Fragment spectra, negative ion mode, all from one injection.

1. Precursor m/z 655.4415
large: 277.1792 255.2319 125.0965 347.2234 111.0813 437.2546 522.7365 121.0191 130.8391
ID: Best ion formula, uncertain: C36H63O10-. The spectrum may be mixed. RT 2.4 min. CE 35.
Assigned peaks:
m/z 111.0813 C7H11O-
m/z 125.0965 C8H13O-
m/z 255.2319 C16H31O2-
m/z 277.1792 C17H25O3-
m/z 347.2234 C21H31O4-
m/z 437.2546 C24H37O7-

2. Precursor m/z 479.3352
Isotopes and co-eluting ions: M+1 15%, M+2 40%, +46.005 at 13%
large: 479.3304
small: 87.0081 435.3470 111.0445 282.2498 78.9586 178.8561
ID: Precursor loses CO2 to 435.3470. Formula: undetermined. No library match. RT 2.4 min. CE 35.

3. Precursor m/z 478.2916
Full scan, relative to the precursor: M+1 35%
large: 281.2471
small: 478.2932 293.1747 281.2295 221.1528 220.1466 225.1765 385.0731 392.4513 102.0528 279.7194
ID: Best ion formula, uncertain: C23H45NO7P-. (p = 0.65). RT 2.4 min. CE 35.
Assigned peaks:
m/z 221.1528 C14H21O2-
m/z 281.2471 C18H33O2-
m/z 478.2932 C23H45NO7P- (precursor)

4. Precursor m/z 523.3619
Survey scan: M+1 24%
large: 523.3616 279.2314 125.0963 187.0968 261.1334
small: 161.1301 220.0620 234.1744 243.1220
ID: Best ion formula, uncertain: C30H51O7-. RT 2.5 min. CE 35.
Assigned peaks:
m/z 125.0963 C8H13O-
m/z 187.0968 C9H15O4-
m/z 243.1220 C12H19O5-
m/z 261.1334 C12H21O6-
m/z 279.2314 C18H31O2-
m/z 523.3616 C30H51O7- (precursor)

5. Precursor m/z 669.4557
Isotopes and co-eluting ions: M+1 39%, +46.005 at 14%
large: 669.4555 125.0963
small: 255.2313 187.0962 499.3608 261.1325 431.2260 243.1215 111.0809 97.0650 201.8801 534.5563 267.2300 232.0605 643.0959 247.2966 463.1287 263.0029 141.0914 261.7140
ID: Best ion formula, uncertain: C37H65O10-. RT 2.5 min. CE 35.
Assigned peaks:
m/z 97.0650 C6H9O-
m/z 111.0809 C7H11O-
m/z 125.0963 C8H13O-
m/z 141.0914 C8H13O2-
m/z 187.0962 C9H15O4-
m/z 243.1215 C12H19O5-
m/z 255.2313 C16H31O2-
m/z 261.1325 C12H21O6-
m/z 263.0029 C8H7O10-
m/z 267.2300 C17H31O2-
m/z 431.2260 C21H35O9-
m/z 499.3608 C28H51O7-
m/z 669.4555 C37H65O10- (precursor)

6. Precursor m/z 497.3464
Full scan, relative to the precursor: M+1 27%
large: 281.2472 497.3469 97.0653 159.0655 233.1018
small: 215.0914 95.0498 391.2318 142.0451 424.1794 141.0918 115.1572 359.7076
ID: Best ion formula, uncertain: C28H49O7-. RT 2.5 min. CE 35.
Assigned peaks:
m/z 95.0498 C6H7O-
m/z 97.0653 C6H9O-
m/z 141.0918 C8H13O2-
m/z 159.0655 C7H11O4-
m/z 215.0914 C10H15O5-
m/z 233.1018 C10H17O6-
m/z 281.2472 C18H33O2-
m/z 497.3469 C28H49O7- (precursor)

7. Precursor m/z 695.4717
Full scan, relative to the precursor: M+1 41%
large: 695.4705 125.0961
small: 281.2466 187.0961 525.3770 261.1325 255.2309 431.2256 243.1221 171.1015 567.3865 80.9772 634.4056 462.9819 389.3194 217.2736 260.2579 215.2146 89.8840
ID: Best ion formula, uncertain: C39H67O10-. RT 2.5 min. CE 35.
Assigned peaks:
m/z 125.0961 C8H13O-
m/z 171.1015 C9H15O3-
m/z 187.0961 C9H15O4-
m/z 243.1221 C12H19O5-
m/z 255.2309 C16H31O2-
m/z 261.1325 C12H21O6-
m/z 281.2466 C18H33O2-
m/z 431.2256 C21H35O9-
m/z 525.3770 C30H53O7-
m/z 567.3865 C32H55O8-
m/z 695.4705 C39H67O10- (precursor)

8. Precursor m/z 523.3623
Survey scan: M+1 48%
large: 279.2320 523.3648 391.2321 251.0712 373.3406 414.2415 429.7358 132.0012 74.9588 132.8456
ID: Composition C30H51O7-; not identified further. A better scan would help confirm this. Some main peaks are unassigned, so the spectrum may be mixed. RT 2.5 min. CE 35.

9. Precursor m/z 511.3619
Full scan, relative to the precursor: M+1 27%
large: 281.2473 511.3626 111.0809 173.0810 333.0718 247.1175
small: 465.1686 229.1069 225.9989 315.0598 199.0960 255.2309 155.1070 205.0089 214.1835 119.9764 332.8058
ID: Best ion formula, uncertain: C29H51O7-. RT 2.5 min. CE 35.
Assigned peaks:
m/z 111.0809 C7H11O-
m/z 155.1070 C9H15O2-
m/z 173.0810 C8H13O4-
m/z 199.0960 C10H15O4-
m/z 229.1069 C11H17O5-
m/z 247.1175 C11H19O6-
m/z 255.2309 C16H31O2-
m/z 281.2473 C18H33O2-
m/z 511.3626 C29H51O7- (precursor)

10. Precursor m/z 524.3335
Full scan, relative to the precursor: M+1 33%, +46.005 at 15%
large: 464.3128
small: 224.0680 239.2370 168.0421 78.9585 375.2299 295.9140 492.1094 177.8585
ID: Best ion formula, uncertain: C25H51NO8P-. (p = 0.71). RT 2.5 min. CE 35.
Assigned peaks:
m/z 78.9585 O3P-
m/z 168.0421 C4H11NO4P-
m/z 224.0680 C7H15NO5P-
m/z 239.2370 C16H31O-
m/z 464.3128 C23H47NO6P-

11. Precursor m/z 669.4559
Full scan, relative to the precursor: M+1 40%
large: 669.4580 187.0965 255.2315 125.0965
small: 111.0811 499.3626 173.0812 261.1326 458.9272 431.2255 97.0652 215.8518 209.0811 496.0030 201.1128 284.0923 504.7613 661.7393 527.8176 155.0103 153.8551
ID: Best ion formula, uncertain: C37H65O10-. RT 2.5 min. CE 35.
Assigned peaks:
m/z 97.0652 C6H9O-
m/z 111.0811 C7H11O-
m/z 125.0965 C8H13O-
m/z 173.0812 C8H13O4-
m/z 187.0965 C9H15O4-
m/z 201.1128 C10H17O4-
m/z 209.0811 C11H13O4-
m/z 255.2315 C16H31O2-
m/z 261.1326 C12H21O6-
m/z 431.2255 C21H35O9-
m/z 499.3626 C28H51O7-
m/z 669.4580 C37H65O10- (precursor)

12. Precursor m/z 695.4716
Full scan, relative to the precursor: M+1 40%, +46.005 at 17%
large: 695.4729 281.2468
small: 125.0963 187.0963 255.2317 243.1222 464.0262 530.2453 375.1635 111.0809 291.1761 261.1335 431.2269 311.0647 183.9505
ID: Best ion formula, uncertain: C39H67O10-. RT 2.5 min. CE 35.
Assigned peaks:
m/z 111.0809 C7H11O-
m/z 125.0963 C8H13O-
m/z 187.0963 C9H15O4-
m/z 243.1222 C12H19O5-
m/z 255.2317 C16H31O2-
m/z 261.1335 C12H21O6-
m/z 281.2468 C18H33O2-
m/z 291.1761 C21H23O-
m/z 375.1635 C17H27O9-
m/z 431.2269 C21H35O9-
m/z 695.4729 C39H67O10- (precursor)

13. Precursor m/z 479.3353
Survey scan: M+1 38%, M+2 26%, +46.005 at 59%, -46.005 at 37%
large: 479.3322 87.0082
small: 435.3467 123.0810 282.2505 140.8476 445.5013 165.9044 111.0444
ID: Best ion formula, uncertain: C28H47O6-. A better scan would help confirm this. (p = 0.86). RT 2.5 min. CE 35.
Assigned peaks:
m/z 87.0082 C3H3O3-
m/z 111.0444 C6H7O2-
m/z 123.0810 C8H11O-
m/z 435.3467 C27H47O4-
m/z 479.3322 C28H47O6- (precursor)

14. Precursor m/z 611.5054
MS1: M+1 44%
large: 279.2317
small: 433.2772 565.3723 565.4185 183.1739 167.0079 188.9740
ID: Best ion formula, uncertain: C40H67O4-. (p = 0.66). RT 2.6 min. CE 35.
Assigned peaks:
m/z 279.2317 C18H31O2-

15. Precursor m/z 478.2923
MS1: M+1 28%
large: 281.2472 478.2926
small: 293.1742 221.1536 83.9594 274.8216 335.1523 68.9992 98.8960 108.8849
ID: Best ion formula, uncertain: C23H45NO7P-. (p = 0.65). RT 2.6 min. CE 35.
Assigned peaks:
m/z 68.9992 C3HO2-
m/z 221.1536 C14H21O2-
m/z 281.2472 C18H33O2-
m/z 478.2926 C23H45NO7P- (precursor)

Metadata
Source: Homo sapiens
Mass spectrometer: Obitrap ID-X Tribrid
Material: tibial bone
Time: 2-10 days (fresh, pre-placement)
Method: HILIC, negative ESI, metabolomics
Clinical group: deceased body donor
Decomposition stage: Fresh
Dataset: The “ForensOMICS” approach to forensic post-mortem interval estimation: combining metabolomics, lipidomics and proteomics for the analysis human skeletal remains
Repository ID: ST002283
